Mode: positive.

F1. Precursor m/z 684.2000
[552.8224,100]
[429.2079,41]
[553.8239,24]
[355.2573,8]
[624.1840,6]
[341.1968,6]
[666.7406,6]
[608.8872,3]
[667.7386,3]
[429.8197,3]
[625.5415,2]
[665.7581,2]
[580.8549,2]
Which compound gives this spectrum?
Likely siloxane background ion. This scan alone may not settle the call. Estimated probability 0.93. Elutes at 5379 s.

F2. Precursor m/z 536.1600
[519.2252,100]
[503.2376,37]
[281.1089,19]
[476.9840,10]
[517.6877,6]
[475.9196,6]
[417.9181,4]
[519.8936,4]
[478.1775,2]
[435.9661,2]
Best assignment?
Likely siloxane background ion. This scan alone may not settle the call. Estimated probability 0.93. Elutes at 5370 s.

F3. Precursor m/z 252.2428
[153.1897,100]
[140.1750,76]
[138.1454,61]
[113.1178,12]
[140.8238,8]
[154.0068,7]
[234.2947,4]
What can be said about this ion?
Composition C15H30N3+; not identified further. This scan alone may not settle the call. Some main peaks are unassigned, so the spectrum may be mixed. Elutes at 5381 s.

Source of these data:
Species: Homo sapiens
Acquired on: LTQ Orbitrap Velos
Run details: time: 12 h; material: primary human airway epithelial cells; treatment: mock infection; method: lipidomics LC-MS/MS positive mode, HSS T3 column, LTQ Orbitrap Velos
Project: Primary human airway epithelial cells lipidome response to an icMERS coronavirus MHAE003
